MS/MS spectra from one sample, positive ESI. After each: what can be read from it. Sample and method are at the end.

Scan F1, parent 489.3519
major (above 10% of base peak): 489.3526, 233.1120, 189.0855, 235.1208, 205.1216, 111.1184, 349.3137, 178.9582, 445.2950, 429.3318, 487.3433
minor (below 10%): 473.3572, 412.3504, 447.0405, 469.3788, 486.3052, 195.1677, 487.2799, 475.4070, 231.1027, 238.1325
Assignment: The ion is C28H50NaO5+. A better scan would help confirm this. Elutes at 502 s.

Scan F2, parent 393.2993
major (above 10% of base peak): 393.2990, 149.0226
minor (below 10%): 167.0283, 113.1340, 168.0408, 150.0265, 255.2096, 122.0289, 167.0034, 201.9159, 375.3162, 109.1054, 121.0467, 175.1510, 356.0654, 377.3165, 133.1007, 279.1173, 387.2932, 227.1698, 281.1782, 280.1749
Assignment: Best ion formula, uncertain: C24H41O4+. A better scan would help confirm this. Elutes at 503 s.
Peaks: 393.2990: C24H41O4+ (precursor); 149.0226: C8H5O3+; 133.1007: C10H13+; 113.1340: C8H17+

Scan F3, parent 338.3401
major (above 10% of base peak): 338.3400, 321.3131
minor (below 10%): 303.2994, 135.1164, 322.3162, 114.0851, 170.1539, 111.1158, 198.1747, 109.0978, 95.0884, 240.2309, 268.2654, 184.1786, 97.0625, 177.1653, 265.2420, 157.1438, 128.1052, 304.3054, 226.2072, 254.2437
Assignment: Probably FA 22:1 amide, C22H43NO, as [M+H]+. Elutes at 504 s.

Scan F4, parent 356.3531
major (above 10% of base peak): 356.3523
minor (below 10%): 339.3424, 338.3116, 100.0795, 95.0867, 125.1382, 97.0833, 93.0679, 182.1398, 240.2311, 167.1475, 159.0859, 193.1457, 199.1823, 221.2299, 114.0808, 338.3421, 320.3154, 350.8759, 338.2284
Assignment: The ion is C22H46NO2+. A better scan would help confirm this. Elutes at 505 s.

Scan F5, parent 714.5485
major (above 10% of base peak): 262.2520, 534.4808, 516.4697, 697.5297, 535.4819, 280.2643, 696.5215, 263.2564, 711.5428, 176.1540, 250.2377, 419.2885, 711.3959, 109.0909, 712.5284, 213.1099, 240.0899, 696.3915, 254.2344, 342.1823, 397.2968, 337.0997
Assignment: Probably HexCer 34:2;O3, C40H75NO9, as [M+H]+. Elutes at 510 s.
Peaks: 697.5297: C40H73O9+ (loss of NH3); 535.4819: C38H63O+ (loss of C2H13NO8); 397.2968: C23H41O5+; 280.2643: C18H34NO+; 262.2520: C18H32N+; 213.1099: C11H17O4+

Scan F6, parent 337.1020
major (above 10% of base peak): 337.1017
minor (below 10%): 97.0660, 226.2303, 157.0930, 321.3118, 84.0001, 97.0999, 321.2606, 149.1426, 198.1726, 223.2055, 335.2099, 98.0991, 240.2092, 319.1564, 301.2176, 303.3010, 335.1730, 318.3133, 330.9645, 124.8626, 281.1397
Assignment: The ion is C18H18NaO5+. This ion alone may not settle the call. Elutes at 511 s.

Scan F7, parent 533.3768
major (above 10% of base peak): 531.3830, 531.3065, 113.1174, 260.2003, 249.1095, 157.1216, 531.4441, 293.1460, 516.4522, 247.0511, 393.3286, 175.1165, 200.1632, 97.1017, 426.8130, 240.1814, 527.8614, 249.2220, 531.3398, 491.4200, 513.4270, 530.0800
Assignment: Best ion formula, uncertain: C30H54NaO6+. This ion alone may not settle the call. Elutes at 511 s.

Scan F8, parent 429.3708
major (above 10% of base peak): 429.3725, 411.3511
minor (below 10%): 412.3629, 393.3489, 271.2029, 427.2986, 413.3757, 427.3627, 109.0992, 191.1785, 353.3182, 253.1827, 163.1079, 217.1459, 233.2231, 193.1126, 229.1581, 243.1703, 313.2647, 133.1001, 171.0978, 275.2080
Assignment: Best ion formula, uncertain: C29H49O2+. A better scan would help confirm this. Elutes at 513 s.

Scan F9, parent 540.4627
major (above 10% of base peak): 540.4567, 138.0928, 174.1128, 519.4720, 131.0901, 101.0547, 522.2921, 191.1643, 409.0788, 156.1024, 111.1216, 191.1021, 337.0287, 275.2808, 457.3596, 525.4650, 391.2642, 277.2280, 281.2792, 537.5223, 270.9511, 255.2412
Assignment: Best ion formula, uncertain: C32H62NO5+. This ion alone may not settle the call. Much of the strong signal is not assigned to this ion. Elutes at 513 s.

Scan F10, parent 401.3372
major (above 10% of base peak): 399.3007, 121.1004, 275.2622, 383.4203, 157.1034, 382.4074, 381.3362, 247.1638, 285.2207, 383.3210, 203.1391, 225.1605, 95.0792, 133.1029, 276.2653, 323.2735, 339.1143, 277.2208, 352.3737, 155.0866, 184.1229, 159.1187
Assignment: Best ion formula, uncertain: C27H45O2+. A better scan would help confirm this. Much of the strong signal is not assigned to this ion. Elutes at 514 s.

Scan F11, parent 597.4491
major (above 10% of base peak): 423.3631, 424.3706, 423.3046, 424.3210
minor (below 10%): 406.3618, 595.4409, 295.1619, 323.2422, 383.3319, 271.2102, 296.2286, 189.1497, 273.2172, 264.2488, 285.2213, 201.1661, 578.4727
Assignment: Best ion formula, uncertain: C38H61O5+. Elutes at 514 s.
Possible structures for C38H60O5 [M+H]+ (probability): 0.13 C=C(C)C1CCC2(C=O)CCC3(C)C(CCC4C5(C)CCC(OC(=O)CC(C)(C)CC(=O)OC)C(C)(C)C5CCC43C)C12; 0.87 none of these
Peaks: 423.3631: C30H47O+ (loss of C8H14O4); 383.3319: C27H43O+; 285.2213: C20H29O+; 201.1661: C15H21+; 189.1497: C10H21O3+

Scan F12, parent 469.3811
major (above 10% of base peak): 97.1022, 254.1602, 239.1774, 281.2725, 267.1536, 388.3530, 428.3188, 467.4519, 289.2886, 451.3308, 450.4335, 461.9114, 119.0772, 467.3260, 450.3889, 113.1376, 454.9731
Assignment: Best ion formula, uncertain: C26H54NaO5+. This ion alone may not settle the call. Elutes at 515 s.

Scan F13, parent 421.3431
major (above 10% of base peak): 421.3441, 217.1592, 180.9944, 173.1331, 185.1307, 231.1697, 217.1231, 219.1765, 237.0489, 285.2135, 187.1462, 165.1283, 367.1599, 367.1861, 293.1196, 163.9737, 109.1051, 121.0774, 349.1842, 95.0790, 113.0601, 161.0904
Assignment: Best ion formula, uncertain: C30H45O+. A better scan would help confirm this. Much of the strong signal is not assigned to this ion. Elutes at 516 s.

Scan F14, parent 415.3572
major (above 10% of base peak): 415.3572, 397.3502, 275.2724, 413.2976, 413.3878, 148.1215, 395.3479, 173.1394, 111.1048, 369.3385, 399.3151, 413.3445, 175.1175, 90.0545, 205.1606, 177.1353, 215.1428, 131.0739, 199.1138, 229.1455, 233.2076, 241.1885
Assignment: Best ion formula, uncertain: C28H47O2+. Elutes at 518 s.

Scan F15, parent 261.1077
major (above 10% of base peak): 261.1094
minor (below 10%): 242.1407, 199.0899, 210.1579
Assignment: Best ion formula, uncertain: C13H18NaO4+. This ion alone may not settle the call. Elutes at 519 s.

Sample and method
Sample origin: Homo sapiens
Instrument: maXis
Study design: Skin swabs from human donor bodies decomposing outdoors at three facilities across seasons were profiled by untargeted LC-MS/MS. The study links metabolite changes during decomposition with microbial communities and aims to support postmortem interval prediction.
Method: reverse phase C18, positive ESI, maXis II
Material: skin swab
Extract: 80% methanol
Clinical group: deceased
Treatment: decomposition of donor body outdoors
Project: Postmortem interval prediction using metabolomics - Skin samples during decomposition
